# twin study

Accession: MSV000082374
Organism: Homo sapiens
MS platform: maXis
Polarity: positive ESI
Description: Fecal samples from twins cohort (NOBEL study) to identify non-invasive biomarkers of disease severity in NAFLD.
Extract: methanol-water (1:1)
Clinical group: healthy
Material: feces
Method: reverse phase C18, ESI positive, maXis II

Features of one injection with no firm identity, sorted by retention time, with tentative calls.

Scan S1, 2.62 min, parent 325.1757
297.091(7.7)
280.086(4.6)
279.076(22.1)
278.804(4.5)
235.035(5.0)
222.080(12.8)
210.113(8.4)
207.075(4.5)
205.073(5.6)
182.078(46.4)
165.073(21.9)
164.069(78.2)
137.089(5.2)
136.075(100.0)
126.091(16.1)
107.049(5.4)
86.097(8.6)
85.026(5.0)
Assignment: Best ion formula, uncertain: C16H25N2O5+. A better scan would help confirm this.
Peak assignments: 207.075: C10H11N2O3+; 164.069: C9H10NO2+; 136.075: C8H10NO+; 126.091: C7H12NO+; 107.049: C7H7O+; 86.097: C5H12N+

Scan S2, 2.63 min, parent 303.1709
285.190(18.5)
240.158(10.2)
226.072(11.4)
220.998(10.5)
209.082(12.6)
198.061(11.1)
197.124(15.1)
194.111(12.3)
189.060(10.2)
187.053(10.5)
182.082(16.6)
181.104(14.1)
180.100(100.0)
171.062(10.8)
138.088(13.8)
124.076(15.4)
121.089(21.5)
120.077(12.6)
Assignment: Best ion formula, uncertain: C17H23N2O3+. A better scan would help confirm this. Much of the strong signal is not assigned to this ion.

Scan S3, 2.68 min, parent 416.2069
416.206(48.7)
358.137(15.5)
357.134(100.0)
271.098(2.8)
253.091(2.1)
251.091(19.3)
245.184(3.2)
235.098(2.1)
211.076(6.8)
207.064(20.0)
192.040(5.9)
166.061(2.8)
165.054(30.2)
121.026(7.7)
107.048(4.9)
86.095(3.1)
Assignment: Best ion formula, uncertain: C23H30NO6+.
Peak assignments: 416.206: precursor; 357.134: C20H21O6+; 251.091: C13H15O5+; 211.076: C14H11O2+; 207.064: C11H11O4+; 165.054: C9H9O3+; 107.048: C7H7O+

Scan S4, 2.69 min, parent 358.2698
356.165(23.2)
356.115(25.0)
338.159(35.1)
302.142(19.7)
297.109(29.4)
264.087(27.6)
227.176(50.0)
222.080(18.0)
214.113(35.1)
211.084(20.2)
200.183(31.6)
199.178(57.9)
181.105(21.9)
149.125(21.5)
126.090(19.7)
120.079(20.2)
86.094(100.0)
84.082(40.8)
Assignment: Best ion formula, uncertain: C18H36N3O4+. A better scan would help confirm this. Much of the strong signal is not assigned to this ion.

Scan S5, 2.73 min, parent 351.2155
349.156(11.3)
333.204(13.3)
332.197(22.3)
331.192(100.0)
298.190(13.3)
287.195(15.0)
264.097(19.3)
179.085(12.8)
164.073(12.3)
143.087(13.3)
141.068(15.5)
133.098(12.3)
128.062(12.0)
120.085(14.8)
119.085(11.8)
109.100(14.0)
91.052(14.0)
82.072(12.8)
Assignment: Precursor loses H2O to 333.204. Fragments with one fitting formula: 119.085 C9H11+, 109.100 C8H13+. Formula: undetermined. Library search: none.

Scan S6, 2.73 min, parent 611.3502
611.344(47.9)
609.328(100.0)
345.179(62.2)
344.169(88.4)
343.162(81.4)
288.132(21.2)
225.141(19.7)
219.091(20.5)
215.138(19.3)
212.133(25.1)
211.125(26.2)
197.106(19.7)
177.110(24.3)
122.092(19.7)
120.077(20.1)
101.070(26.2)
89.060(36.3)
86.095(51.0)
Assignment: Fragments with one fitting formula: 101.070 C4H9N2O+. Formula: undetermined. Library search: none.

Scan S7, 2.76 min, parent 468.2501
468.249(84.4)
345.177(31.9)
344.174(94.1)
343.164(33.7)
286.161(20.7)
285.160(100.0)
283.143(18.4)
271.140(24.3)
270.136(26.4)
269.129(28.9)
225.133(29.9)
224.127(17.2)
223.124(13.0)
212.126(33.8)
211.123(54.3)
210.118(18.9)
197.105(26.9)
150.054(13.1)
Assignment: Formula: undetermined. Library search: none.

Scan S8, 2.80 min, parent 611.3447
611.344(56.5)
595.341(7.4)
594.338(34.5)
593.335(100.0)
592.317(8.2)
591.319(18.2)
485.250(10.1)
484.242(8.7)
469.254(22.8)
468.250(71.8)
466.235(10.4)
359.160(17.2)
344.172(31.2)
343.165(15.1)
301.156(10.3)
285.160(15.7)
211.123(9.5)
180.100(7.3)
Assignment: C33H47N4O7+; most likely C33H46N4O7 as [M+H]+. No structure assigned. Likely class: Tetrapyrroles and derivatives.
Peak assignments: 485.250: C28H37O7+; 484.242: C26H34N3O6+; 466.235: C31H32NO3+; 359.160: C19H23N2O5+; 344.172: C19H24N2O4+•; 343.165: C19H23N2O4+; 285.160: C17H21N2O2+; 211.123: C14H15N2+

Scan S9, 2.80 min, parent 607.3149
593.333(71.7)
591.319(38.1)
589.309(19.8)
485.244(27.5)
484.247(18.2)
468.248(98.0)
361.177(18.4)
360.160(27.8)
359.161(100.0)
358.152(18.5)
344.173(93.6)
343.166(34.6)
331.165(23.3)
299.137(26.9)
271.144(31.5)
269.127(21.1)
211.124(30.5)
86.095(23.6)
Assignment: Best ion formula, uncertain: C33H43N4O7+. A better scan would help confirm this.
Peak assignments: 485.244: C30H33N2O4+; 484.247: C31H34NO4+; 468.248: C26H34N3O5+; 360.160: C23H22NO3+; 358.152: C22H20N3O2+; 344.173: C22H22N3O+; 331.165: C18H23N2O4+; 299.137: C17H19N2O3+; 271.144: C16H19N2O2+; 269.127: C16H17N2O2+; 86.095: C5H12N+

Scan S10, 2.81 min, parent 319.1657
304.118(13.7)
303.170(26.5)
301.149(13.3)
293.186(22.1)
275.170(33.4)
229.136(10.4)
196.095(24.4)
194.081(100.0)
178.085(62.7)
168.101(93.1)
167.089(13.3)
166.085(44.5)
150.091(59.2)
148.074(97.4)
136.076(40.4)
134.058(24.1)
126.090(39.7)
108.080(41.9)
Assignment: C17H23N2O4+; most likely C17H22N2O4 as [M+H]+. No structure assigned.
Peak assignments: 196.095: C10H14NO3+; 194.081: C10H12NO3+; 178.085: C10H12NO2+; 168.101: C9H14NO2+; 166.085: C9H12NO2+; 150.091: C9H12NO+; 126.090: C7H12NO+; 108.080: C7H10N+

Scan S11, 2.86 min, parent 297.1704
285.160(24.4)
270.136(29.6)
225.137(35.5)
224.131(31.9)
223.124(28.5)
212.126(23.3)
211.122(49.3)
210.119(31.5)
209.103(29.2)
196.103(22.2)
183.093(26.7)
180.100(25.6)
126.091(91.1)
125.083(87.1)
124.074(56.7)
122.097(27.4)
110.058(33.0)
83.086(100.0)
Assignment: C17H21N4O+; most likely C17H20N4O as [M+H]+. No structure assigned. A better scan would help confirm this.
Structure candidates for C17H20N4O [M+H]+, most likely first: 33% Vapitadine, NC(=O)c1cnc2n1CCc1ccccc1C21CCNCC1; 67% none of these
Peak assignments: 225.137: C15H17N2+; 224.131: C15H16N2+•; 211.122: C14H15N2+; 180.100: C8H12N4O+•; 126.091: C7H12NO+; 124.074: C7H10NO+; 122.097: C8H12N+; 110.058: C4H6N4+•; 83.086: C6H11+

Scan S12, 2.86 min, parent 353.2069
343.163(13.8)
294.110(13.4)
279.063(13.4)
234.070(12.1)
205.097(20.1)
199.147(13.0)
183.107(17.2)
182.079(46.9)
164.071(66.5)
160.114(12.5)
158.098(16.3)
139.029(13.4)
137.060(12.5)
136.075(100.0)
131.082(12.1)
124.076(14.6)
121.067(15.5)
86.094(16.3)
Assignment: C18H29N2O5+; most likely C18H28N2O5 as [M+H]+. No structure assigned.

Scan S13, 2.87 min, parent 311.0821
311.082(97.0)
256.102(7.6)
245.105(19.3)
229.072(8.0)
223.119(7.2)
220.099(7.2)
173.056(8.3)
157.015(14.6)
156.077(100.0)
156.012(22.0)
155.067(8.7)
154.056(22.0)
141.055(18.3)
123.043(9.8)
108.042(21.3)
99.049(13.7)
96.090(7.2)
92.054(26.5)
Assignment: [M+H]+ of C12H14N4O4S; best candidate, uncertain: Sulfadimethoxine, COc1cc(NS(=O)(=O)c2ccc(N)cc2)nc(OC)n1. Likely class: Benzene and substituted derivatives.
Structure candidates for C12H14N4O4S [M+H]+, most likely first: 56% Sulfadimethoxine, COc1cc(NS(=O)(=O)c2ccc(N)cc2)nc(OC)n1; 7% Sulfadoxine, COc1ncnc(NS(=O)(=O)c2ccc(N)cc2)c1OC; 5% sulphamoprine, COc1cc(OC)nc(NS(=O)(=O)c2ccc(N)cc2)n1; 32% none of these
Peak assignments: 311.082: precursor; 229.072: C11H9N4O2+; 173.056: C6H9N2O4+; 156.077: C6H10N3O2+; 154.056: C7H10N2S+•; 141.055: C7H9O3+; 123.043: C7H7O2+

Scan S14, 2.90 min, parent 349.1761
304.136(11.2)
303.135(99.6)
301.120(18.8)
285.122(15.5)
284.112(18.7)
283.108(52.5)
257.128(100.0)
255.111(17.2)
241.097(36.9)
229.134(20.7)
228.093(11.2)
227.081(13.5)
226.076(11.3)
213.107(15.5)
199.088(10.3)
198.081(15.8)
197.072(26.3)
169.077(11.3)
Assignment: Best ion formula, uncertain: C18H25N2O5+. A better scan would help confirm this.

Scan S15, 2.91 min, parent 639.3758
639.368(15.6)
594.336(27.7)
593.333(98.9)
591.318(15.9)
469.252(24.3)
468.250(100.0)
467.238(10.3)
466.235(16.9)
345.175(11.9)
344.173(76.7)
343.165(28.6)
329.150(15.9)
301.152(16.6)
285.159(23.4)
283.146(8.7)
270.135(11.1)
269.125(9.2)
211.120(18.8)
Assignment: C35H51N4O7+; most likely C35H50N4O7 as [M+H]+. No structure assigned. Likely class: Tetrapyrroles and derivatives.
Peak assignments: 639.368: precursor; 593.333: C33H45N4O6+; 591.318: C33H43N4O6+; 468.250: C28H36O6+•; 467.238: C26H33N3O5+•; 466.235: C28H34O6+•; 344.173: C22H22N3O+; 343.165: C19H23N2O4+; 285.159: C17H21N2O2+; 283.146: C22H19+; 270.135: C16H18N2O2+•; 211.120: C11H17NO3+•

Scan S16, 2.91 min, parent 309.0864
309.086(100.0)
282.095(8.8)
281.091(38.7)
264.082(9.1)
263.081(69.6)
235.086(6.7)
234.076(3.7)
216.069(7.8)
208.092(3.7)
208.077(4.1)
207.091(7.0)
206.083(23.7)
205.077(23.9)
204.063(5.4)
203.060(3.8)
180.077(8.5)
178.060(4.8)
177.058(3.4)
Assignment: C17H13N2O4+; most likely C17H12N2O4 as [M+H]+. No structure assigned. A better scan would help confirm this.
Structure candidates for C17H12N2O4 [M+H]+, most likely first: 33% Flazin, O=C(O)c1cc2c([nH]c3ccccc32)c(-c2ccc(CO)o2)n1; 67% none of these
Peak assignments: 309.086: precursor; 281.091: C16H13N2O3+; 263.081: C16H11N2O2+; 235.086: C15H11N2O+; 207.091: C14H11N2+; 206.083: C14H10N2+•

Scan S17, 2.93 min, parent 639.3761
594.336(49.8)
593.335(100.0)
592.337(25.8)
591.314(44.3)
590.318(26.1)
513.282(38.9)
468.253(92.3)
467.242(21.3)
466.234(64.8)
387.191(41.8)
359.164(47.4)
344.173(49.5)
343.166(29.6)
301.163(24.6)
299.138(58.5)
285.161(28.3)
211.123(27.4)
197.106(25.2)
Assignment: C35H51N4O7+; most likely C35H50N4O7 as [M+H]+. No structure assigned. Likely class: Tetrapyrroles and derivatives. A better scan would help confirm this.
Peak assignments: 592.337: C34H46N3O6+; 591.314: C33H43N4O6+; 590.318: C34H44N3O6+; 513.282: C30H41O7+; 467.242: C28H35O6+; 466.234: C26H32N3O5+; 387.191: C21H27N2O5+; 359.164: C24H23O3+; 344.173: C22H22N3O+; 301.163: C15H25O6+; 299.138: C17H19N2O3+; 211.123: C14H15N2+; 197.106: C13H13N2+

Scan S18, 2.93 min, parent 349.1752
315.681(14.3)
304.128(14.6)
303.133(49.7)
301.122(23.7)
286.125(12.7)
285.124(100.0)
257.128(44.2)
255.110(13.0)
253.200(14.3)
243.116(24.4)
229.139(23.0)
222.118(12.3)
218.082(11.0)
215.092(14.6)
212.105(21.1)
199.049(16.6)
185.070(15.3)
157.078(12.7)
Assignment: Best ion formula, uncertain: C18H25N2O5+.

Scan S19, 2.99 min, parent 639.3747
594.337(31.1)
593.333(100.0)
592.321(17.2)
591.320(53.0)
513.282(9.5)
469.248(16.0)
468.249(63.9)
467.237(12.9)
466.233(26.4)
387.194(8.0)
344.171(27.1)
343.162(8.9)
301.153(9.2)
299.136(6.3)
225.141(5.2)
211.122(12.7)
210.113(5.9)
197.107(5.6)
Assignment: C35H51N4O7+; most likely C35H50N4O7 as [M+H]+. No structure assigned.
Peak assignments: 593.333: C33H45N4O6+; 513.282: C30H41O7+; 468.249: C26H34N3O5+; 466.233: C26H32N3O5+; 387.194: C26H27O3+; 344.171: C19H24N2O4+•; 343.162: C19H23N2O4+; 301.153: C17H21N2O3+; 299.136: C17H19N2O3+; 211.122: C14H15N2+; 197.107: C13H13N2+

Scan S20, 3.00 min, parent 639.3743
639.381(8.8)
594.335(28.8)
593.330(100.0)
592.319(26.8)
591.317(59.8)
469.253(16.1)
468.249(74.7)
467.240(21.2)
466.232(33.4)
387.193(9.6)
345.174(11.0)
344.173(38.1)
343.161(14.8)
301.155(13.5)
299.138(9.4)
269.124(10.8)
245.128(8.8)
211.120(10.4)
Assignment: C35H51N4O7+; most likely C35H50N4O7 as [M+H]+. No structure assigned.
Peak assignments: 593.330: C33H45N4O6+; 591.317: C33H43N4O6+; 468.249: C26H34N3O5+; 467.240: C28H35O6+; 466.232: C26H32N3O5+; 344.173: C22H22N3O+; 343.161: C14H23N4O6+; 301.155: C17H21N2O3+; 299.138: C17H19N2O3+; 269.124: C11H17N4O4+; 245.128: C14H17N2O2+; 211.120: C11H17NO3+•

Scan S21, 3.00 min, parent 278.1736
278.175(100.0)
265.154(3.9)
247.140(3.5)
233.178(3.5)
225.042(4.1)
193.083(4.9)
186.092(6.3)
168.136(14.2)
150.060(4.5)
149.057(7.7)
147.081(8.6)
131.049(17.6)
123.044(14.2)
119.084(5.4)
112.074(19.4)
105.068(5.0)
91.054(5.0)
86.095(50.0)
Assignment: The ion is C16H24NO3+. A better scan would help confirm this.

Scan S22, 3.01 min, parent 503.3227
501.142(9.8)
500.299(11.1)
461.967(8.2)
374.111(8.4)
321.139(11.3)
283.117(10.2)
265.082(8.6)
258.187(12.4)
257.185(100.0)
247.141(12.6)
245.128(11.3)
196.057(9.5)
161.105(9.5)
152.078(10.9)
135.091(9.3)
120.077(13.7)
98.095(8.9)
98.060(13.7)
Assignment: Fragments with one fitting formula: 135.091 C8H11N2+, 98.095 C6H12N+, 98.060 C5H8NO+. Formula: undetermined. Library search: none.

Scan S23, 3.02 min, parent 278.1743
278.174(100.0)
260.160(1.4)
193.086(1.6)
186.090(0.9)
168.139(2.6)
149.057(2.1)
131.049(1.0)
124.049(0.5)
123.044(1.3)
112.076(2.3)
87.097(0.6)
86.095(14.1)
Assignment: [M+H]+ of C16H23NO3, probably O=C(CCCCc1ccc(O)c(O)c1)N1CCCCC1. Likely class: Piperidines.
Structure candidates for C16H23NO3 [M+H]+, most likely first: 79% O=C(CCCCc1ccc(O)c(O)c1)N1CCCCC1; 21% none of these
Peak assignments: 278.174: precursor; 193.086: C11H13O3+ from *C(=O)CCCCc1ccc(O)c(O)c1; 131.049: C9H7O+; 123.044: C7H7O2+ from *Cc1ccc(O)c(O)c1; 112.076: C6H10NO+ from *C(=O)N1CCCCC1; 86.095: C5H12N+ from *N1CCCCC1

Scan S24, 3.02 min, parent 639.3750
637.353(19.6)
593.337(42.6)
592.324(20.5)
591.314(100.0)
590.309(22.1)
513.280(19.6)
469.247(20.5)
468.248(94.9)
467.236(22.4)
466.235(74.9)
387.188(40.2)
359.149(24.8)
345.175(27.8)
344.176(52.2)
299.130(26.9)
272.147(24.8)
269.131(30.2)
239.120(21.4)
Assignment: C35H51N4O7+; most likely C35H50N4O7 as [M+H]+. No structure assigned. A better scan would help confirm this.
Peak assignments: 591.314: C33H43N4O6+; 513.280: C30H41O7+; 469.247: C27H35NO6+•; 468.248: C26H34N3O5+; 466.235: C28H34O6+•; 387.188: C21H27N2O5+; 359.149: C20H23O6+; 345.175: C14H25N4O6+; 269.131: C21H17+

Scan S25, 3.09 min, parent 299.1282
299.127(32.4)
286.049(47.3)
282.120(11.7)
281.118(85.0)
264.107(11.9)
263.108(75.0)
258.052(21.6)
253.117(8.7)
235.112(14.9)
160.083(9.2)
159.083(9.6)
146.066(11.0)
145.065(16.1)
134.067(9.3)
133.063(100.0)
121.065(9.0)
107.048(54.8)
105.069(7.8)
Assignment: The ion is C18H19O4+. A better scan would help confirm this.
